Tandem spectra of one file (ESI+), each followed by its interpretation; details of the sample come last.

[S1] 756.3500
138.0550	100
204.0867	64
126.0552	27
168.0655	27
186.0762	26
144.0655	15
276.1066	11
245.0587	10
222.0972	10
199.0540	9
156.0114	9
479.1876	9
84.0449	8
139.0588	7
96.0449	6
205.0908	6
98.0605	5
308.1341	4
Small ions: 168.0655 C8H10NO3+, 144.0655 C6H10NO3+, 138.0550 C7H8NO2+, 126.0552 C6H8NO2+, 98.0605 C5H8NO+, 96.0449 C5H6NO+, 84.0449 C4H6NO+. No formula scored well. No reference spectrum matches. tR 242 s.

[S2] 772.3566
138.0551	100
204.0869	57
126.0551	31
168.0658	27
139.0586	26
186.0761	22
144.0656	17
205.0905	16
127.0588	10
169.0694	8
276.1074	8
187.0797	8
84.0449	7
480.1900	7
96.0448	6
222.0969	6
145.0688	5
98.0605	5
Small ions: 168.0658 C8H10NO3+, 144.0656 C6H10NO3+, 138.0551 C7H8NO2+, 126.0551 C6H8NO2+, 98.0605 C5H8NO+, 96.0448 C5H6NO+, 84.0449 C4H6NO+. No formula scored well. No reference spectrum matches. tR 235 s.

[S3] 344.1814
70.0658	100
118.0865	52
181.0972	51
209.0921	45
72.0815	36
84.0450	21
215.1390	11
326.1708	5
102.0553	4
Tentatively Glu-Val-Pro, CC(C)C(NC(=O)C(N)CCC(=O)O)C(=O)N1CCCC1C(=O)O or a related isomer (C15H25N3O6, [M+H]+). Estimated probability 0.50. tR 222 s.
Fragment ions: 70.0658: C4H8N+; 72.0815: C4H10N+; 84.0450: C4H6NO+; 102.0553: C4H8NO2+; 118.0865: C5H12NO2+; 181.0972: C9H13N2O2+; 209.0921: C10H13N2O3+; 215.1390: C10H19N2O3+; 326.1708: C15H24N3O5+ loss of H2O
Ranked candidates for C15H25N3O6 [M+H]+: Glu-Pro-Val, CC(C)C(NC(=O)C1CCCN1C(=O)C(N)CCC(=O)O)C(=O)O: 0.25; Glu-Val-Pro, CC(C)C(NC(=O)C(N)CCC(=O)O)C(=O)N1CCCC1C(=O)O: 0.12; none of these: 0.63

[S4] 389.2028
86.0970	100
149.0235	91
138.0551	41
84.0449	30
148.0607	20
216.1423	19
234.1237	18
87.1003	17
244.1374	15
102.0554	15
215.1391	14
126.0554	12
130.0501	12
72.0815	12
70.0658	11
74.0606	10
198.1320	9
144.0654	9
Tentative composition C16H29N4O7+. Estimated probability 0.58. tR 251 s.
Fragment ions: 70.0658: C4H8N+; 72.0815: C4H10N+; 74.0606: C3H8NO+; 84.0449: C4H6NO+; 86.0970: C5H12N+; 102.0554: C4H8NO2+; 126.0554: C6H8NO2+; 130.0501: C5H8NO3+; 138.0551: C7H8NO2+; 144.0654: C6H10NO3+; 148.0607: C5H10NO4+; 149.0235: C8H5O3+; 215.1391: C10H19N2O3+
Ranked candidates for C16H28N4O7 [M+H]+: Ile-Glu-Gln, CCC(C)C(N)C(=O)NC(CCC(=O)O)C(=O)NC(CCC(N)=O)C(=O)O: 0.14; Glu-Ile-Gln, CCC(C)C(NC(=O)C(N)CCC(=O)O)C(=O)NC(CCC(N)=O)C(=O)O: 0.11; Gln-Ile-Glu, CCC(C)C(NC(=O)C(N)CCC(N)=O)C(=O)NC(CCC(=O)O)C(=O)O: 0.07; Leu-Glu-Gln, CC(C)CC(N)C(=O)NC(CCC(=O)O)C(=O)NC(CCC(N)=O)C(=O)O: 0.06; Leu-Gln-Glu, CC(C)CC(N)C(=O)NC(CCC(N)=O)C(=O)NC(CCC(=O)O)C(=O)O: 0.04; none of these: 0.58

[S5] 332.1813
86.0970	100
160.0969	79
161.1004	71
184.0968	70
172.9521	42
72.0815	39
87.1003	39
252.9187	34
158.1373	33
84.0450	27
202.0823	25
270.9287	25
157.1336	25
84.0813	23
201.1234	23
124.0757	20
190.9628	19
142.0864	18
Tentative composition C14H26N3O6+. Estimated probability 0.63. tR 225 s.
Fragment ions: 72.0815: C4H10N+; 84.0450: C4H6NO+; 84.0813: C5H10N+; 86.0970: C5H12N+; 124.0757: C7H10NO+; 142.0864: C7H12NO2+; 157.1336: C8H17N2O+; 160.0969: C7H14NO3+; 184.0968: C9H14NO3+; 201.1234: C9H17N2O3+; 202.0823: C7H12N3O4+

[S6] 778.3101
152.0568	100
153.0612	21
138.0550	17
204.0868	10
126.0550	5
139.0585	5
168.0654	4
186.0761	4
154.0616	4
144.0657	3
Small ions: 138.0550 C7H8NO2+, 126.0550 C6H8NO2+. No formula scored well. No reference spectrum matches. tR 249 s.

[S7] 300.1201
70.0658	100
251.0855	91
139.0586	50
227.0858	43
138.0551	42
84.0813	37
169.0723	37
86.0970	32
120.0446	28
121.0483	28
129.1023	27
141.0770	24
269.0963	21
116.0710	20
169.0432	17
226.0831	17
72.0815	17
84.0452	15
Tentative composition C15H19NNaO4+. Another ion of the same compound would help confirm this. Estimated probability 0.77. tR 220 s.
Fragment ions: 70.0658: C4H8N+; 72.0815: C4H10N+; 84.0452: C4H6NO+; 84.0813: C5H10N+; 86.0970: C5H12N+; 116.0710: C5H10NO2+; 120.0446: C7H6NO+; 138.0551: C7H8NO2+

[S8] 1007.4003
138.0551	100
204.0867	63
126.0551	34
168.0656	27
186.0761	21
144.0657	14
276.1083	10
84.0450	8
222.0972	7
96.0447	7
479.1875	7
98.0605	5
Small ions: 168.0656 C8H10NO3+, 144.0657 C6H10NO3+, 138.0551 C7H8NO2+, 126.0551 C6H8NO2+, 96.0447 C5H6NO+, 84.0450 C4H6NO+. No formula scored well. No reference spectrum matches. tR 229 s.

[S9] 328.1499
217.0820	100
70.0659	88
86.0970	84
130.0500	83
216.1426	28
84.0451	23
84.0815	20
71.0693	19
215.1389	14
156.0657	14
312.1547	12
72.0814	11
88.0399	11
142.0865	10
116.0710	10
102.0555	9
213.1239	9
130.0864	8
Likely formula C14H21N3O6 ([M+H]+, ion C14H22N3O6+). Estimated probability 0.83. tR 225 s.
Fragment ions: 70.0659: C4H8N+; 72.0814: C4H10N+; 84.0451: C4H6NO+; 84.0815: C5H10N+; 86.0970: C5H12N+; 88.0399: C3H6NO2+; 102.0555: C4H8NO2+; 116.0710: C5H10NO2+; 130.0500: C5H8NO3+; 130.0864: C6H12NO2+; 142.0865: C7H12NO2+; 156.0657: C7H10NO3+; 213.1239: C10H17N2O3+; 215.1389: C10H19N2O3+; 217.0820: C8H13N2O5+

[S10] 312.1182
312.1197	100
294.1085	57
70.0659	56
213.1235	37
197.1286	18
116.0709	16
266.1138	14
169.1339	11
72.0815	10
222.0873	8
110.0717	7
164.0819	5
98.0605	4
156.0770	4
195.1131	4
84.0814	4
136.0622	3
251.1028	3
Tentative composition C13H18N3O6+. Estimated probability 0.61. tR 249 s.
Fragment ions: 70.0659: C4H8N+; 72.0815: C4H10N+; 84.0814: C5H10N+; 98.0605: C5H8NO+; 110.0717: C5H8N3+; 116.0709: C5H10NO2+; 156.0770: C6H10N3O2+; 164.0819: C8H10N3O+; 195.1131: C10H15N2O2+; 197.1286: C10H17N2O2+; 213.1235: C10H17N2O3+ loss of C3HNO3; 222.0873: C10H12N3O3+ loss of C3H6O3; 251.1028: C12H15N2O4+ loss of CH3NO2; 266.1138: C12H16N3O4+ loss of CH2O2; 294.1085: C13H16N3O5+ loss of H2O; 312.1197: precursor

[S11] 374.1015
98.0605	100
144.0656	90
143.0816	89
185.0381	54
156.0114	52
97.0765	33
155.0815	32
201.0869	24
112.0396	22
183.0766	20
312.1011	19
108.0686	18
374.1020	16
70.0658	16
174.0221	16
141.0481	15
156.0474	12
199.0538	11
Tentatively Deacetylcephalosporin C, NC(CCCC(=O)NC1C(=O)N2C(C(=O)O)=C(CO)CSC12)C(=O)O or a related isomer (C14H19N3O7S, [M+H]+). Likely class: Lactams. Estimated probability 0.50. tR 251 s.
Fragment ions: 70.0658: C4H8N+; 97.0765: C5H9N2+; 98.0605: C5H8NO+; 108.0686: C6H8N2+•; 112.0396: C5H6NO2+; 141.0481: C6H9N2S+; 143.0816: C6H11N2O2+; 144.0656: C6H10NO3+; 155.0815: C7H11N2O2+; 156.0114: C6H6NO2S+; 156.0474: C7H10NOS+; 174.0221: C6H8NO3S+; 183.0766: C8H11N2O3+; 185.0381: C7H9N2O2S+; 199.0538: C8H11N2O2S+; 201.0869: C8H13N2O4+; 312.1011: C13H18N3O4S+ loss of CH2O3; 374.1020: precursor
Ranked candidates for C14H19N3O7S [M+H]+: Deacetylcephalosporin C, NC(CCCC(=O)NC1C(=O)N2C(C(=O)O)=C(CO)CSC12)C(=O)O: 0.23; C=C1CSC(C(NC(=O)CCCC(N)C(=O)O)C(=O)O)N=C1C(=O)O: 0.04; none of these: 0.73

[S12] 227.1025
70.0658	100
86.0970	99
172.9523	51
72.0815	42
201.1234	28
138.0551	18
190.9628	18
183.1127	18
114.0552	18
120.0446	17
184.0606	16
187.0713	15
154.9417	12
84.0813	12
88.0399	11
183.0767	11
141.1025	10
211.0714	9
Likely formula C10H14N2O4 ([M+H]+, ion C10H15N2O4+). Likely class: Carboxylic acids and derivatives. Estimated probability 0.71. tR 249 s.
Fragment ions: 70.0658: C4H8N+; 72.0815: C4H10N+; 84.0813: C5H10N+; 86.0970: C5H12N+; 88.0399: C3H6NO2+; 114.0552: C5H8NO2+; 120.0446: C7H6NO+; 138.0551: C7H8NO2+ loss of C3H7NO2; 141.1025: C7H13N2O+ loss of C3H2O3; 183.0767: C8H11N2O3+ loss of C2H4O; 183.1127: C9H15N2O2+ loss of CO2; 184.0606: C8H10NO4+ loss of C2H5N; 187.0713: C7H11N2O4+ loss of C3H4; 211.0714: C9H11N2O4+ loss of CH4

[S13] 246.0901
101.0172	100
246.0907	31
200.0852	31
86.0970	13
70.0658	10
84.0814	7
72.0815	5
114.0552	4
Likely formula C9H15N3O3S ([M+H]+, ion C9H16N3O3S+). Likely class: Carboxylic acids and derivatives. Estimated probability 0.82. tR 215 s.
Fragment ions: 70.0658: C4H8N+; 72.0815: C4H10N+; 84.0814: C5H10N+; 86.0970: C5H12N+; 101.0172: C3H5N2S+; 114.0552: C5H8NO2+; 200.0852: C8H14N3OS+ loss of CH2O2; 246.0907: precursor
Ranked candidates for C9H15N3O3S [M+H]+: CC(C)C(NC(=O)C1CSC(N)=N1)C(=O)O (in silico): 0.21; none of these: 0.79

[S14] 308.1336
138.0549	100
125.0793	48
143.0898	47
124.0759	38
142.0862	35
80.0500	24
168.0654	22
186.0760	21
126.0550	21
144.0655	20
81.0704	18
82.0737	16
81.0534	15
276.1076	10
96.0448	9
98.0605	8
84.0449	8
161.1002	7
Likely formula C12H21NO8 ([M+H]+, ion C12H22NO8+). Estimated probability 0.76. tR 227 s.
Fragment ions: 80.0500: C5H6N+; 81.0704: C6H9+; 84.0449: C4H6NO+; 96.0448: C5H6NO+; 98.0605: C5H8NO+; 124.0759: C7H10NO+; 126.0550: C6H8NO2+; 138.0549: C7H8NO2+; 142.0862: C7H12NO2+; 144.0655: C6H10NO3+; 168.0654: C8H10NO3+; 186.0760: C8H12NO4+; 276.1076: C11H18NO7+ loss of CH4O

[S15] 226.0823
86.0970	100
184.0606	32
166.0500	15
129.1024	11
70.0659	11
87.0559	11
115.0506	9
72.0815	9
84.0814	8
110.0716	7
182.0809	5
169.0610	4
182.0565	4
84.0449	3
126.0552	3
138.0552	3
Likely formula C9H11N3O4 ([M+H]+, ion C9H12N3O4+). tR 246 s.

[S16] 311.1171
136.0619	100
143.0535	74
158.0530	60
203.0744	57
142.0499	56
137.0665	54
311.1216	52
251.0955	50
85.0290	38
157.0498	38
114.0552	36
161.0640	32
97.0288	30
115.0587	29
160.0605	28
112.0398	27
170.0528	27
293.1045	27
Precursor loses C2H4O2 to 251.0955. Small ions: 142.0499 C6H8NO3+, 114.0552 C5H8NO2+, 112.0398 C5H6NO2+, 97.0288 C5H5O2+, 85.0290 C4H5O2+. No formula scored well. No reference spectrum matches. tR 252 s.

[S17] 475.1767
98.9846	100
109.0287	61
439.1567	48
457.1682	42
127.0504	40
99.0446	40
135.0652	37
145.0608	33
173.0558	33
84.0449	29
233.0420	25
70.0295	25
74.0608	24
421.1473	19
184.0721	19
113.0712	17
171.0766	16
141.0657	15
Precursor loses H2O to 457.1682, 2 H2O to 439.1567, 3 H2O to 421.1473. Small ions: 173.0558 C6H9N2O4+, 171.0766 C7H11N2O3+, 145.0608 C5H9N2O3+, 141.0657 C6H9N2O2+, 135.0652 C5H11O4+, 127.0504 C5H7N2O2+, 113.0712 C5H9N2O+, 109.0287 C6H5O2+, 99.0446 C5H7O2+, 84.0449 C4H6NO+, 74.0608 C3H8NO+. No formula scored well. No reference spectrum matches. tR 235 s.

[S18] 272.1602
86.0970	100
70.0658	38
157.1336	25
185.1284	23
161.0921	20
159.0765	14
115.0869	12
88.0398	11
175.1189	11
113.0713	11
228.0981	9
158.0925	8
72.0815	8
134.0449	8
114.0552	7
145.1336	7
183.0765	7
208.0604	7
Tentative composition C12H22N3O4+. Another ion of the same compound would help confirm this. Estimated probability 0.74. tR 232 s.
Fragment ions: 70.0658: C4H8N+; 72.0815: C4H10N+; 86.0970: C5H12N+; 88.0398: C3H6NO2+; 113.0713: C5H9N2O+; 114.0552: C5H8NO2+; 115.0869: C5H11N2O+; 134.0449: C4H8NO4+; 145.1336: C7H17N2O+; 157.1336: C8H17N2O+; 158.0925: C6H12N3O2+; 159.0765: C6H11N2O3+; 161.0921: C6H13N2O3+; 183.0765: C8H11N2O3+ loss of C4H11NO; 185.1284: C9H17N2O2+ loss of C3H5NO2; 228.0981: C9H14N3O4+ loss of C3H8

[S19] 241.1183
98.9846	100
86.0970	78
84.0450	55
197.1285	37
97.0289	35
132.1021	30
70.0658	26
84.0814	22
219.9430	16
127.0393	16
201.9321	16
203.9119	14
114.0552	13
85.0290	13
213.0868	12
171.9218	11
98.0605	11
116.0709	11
The ion is C11H17N2O4+. Estimated probability 0.97. tR 253 s.
Fragment ions: 70.0658: C4H8N+; 84.0450: C4H6NO+; 84.0814: C5H10N+; 85.0290: C4H5O2+; 86.0970: C5H12N+; 97.0289: C5H5O2+; 98.0605: C5H8NO+; 114.0552: C5H8NO2+; 116.0709: C5H10NO2+; 127.0393: C6H7O3+; 132.1021: C6H14NO2+; 197.1285: C10H17N2O2+ loss of CO2; 213.0868: C9H13N2O4+ loss of C2H4

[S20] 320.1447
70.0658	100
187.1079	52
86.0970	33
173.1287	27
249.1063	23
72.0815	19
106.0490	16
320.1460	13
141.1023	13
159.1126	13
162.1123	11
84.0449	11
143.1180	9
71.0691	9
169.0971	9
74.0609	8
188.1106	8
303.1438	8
Small ions: 173.1287 C8H17N2O2+, 169.0971 C8H13N2O2+, 143.1180 C7H15N2O+, 141.1023 C7H13N2O+, 86.0970 C5H12N+, 84.0449 C4H6NO+, 72.0815 C4H10N+. No formula scored well. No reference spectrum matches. tR 233 s.

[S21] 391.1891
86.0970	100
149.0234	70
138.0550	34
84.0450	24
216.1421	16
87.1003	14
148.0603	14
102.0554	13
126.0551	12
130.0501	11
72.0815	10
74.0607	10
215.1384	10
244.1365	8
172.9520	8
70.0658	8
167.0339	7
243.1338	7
Formula candidates: C17H31N2O6S+ 0.52. Under C17H31N2O6S+: assigned ions: 244.1365 C12H22NO2S+, 243.1338 C11H19N2O4+, 216.1421 C11H22NOS+, 167.0339 C8H7O4+, 149.0234 C8H5O3+, 148.0603 C5H10NO4+, 138.0550 C7H8NO2+, 130.0501 C5H8NO3+, 126.0551 C6H8NO2+, 102.0554 C4H8NO2+, 86.0970 C5H12N+, 84.0450 C4H6NO+, 74.0607 C3H8NO+, 72.0815 C4H10N+, 70.0658 C4H8N+. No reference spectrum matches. tR 244 s.

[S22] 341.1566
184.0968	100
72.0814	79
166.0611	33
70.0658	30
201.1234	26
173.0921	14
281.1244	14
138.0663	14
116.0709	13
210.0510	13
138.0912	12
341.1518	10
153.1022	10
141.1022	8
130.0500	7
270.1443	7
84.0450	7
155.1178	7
Formula candidates: C13H21N6O5+ 0.63. The first would be C13H20N6O5 as [M+H]+. Under C13H21N6O5+: fragment formulas: 281.1244 C12H17N4O4+, 210.0510 C8H8N3O4+, 201.1234 C9H17N2O3+, 184.0968 C9H14NO3+, 173.0921 C7H13N2O3+, 166.0611 C7H8N3O2+, 155.1178 C8H15N2O+, 153.1022 C8H13N2O+, 141.1022 C7H13N2O+, 138.0912 C8H12NO+, 138.0663 C6H8N3O+, 130.0500 C5H8NO3+, 116.0709 C5H10NO2+, 84.0450 C4H6NO+, 72.0814 C4H10N+, 70.0658 C4H8N+. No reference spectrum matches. tR 245 s.

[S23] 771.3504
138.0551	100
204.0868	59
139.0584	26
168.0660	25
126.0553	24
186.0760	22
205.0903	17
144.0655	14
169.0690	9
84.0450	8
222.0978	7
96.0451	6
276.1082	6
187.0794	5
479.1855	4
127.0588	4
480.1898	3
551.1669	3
Small ions: 168.0660 C8H10NO3+, 144.0655 C6H10NO3+, 138.0551 C7H8NO2+, 126.0553 C6H8NO2+, 96.0451 C5H6NO+, 84.0450 C4H6NO+. No formula scored well. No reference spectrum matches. tR 239 s.

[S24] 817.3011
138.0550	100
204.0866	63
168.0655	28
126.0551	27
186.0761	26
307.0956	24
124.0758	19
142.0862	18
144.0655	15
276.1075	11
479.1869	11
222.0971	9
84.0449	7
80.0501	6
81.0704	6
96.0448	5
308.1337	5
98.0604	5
Tentative composition C39H49N2O17+. Estimated probability 0.51. tR 231 s.
Fragment ions: 80.0501: C5H6N+; 81.0704: C6H9+; 84.0449: C4H6NO+; 96.0448: C5H6NO+; 98.0604: C5H8NO+; 124.0758: C7H10NO+; 126.0551: C6H8NO2+; 138.0550: C7H8NO2+; 142.0862: C7H12NO2+; 144.0655: C6H10NO3+; 168.0655: C8H10NO3+; 186.0761: C8H12NO4+; 204.0866: C8H14NO5+; 222.0971: C8H16NO6+; 276.1075: C11H18NO7+; 308.1337: C12H22NO8+; 479.1869: C19H31N2O12+

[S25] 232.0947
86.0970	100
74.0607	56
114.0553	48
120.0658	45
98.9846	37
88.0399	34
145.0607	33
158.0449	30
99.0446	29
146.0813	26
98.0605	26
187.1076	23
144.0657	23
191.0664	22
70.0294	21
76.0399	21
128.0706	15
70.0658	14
Small ions: 146.0813 C6H12NO3+, 145.0607 C5H9N2O3+, 144.0657 C6H10NO3+, 128.0706 C6H10NO2+, 120.0658 C4H10NO3+, 114.0553 C5H8NO2+, 99.0446 C5H7O2+, 98.0605 C5H8NO+, 88.0399 C3H6NO2+, 86.0970 C5H12N+, 76.0399 C2H6NO2+, 74.0607 C3H8NO+, 70.0658 C4H8N+, 70.0294 C3H4NO+. No formula scored well. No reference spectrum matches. tR 255 s.

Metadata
Species: Streptomyces clavuligerus
Mass spectrometer: Q Exactive
Sample: genotype: nocE overexpression; extract: methanol
Project: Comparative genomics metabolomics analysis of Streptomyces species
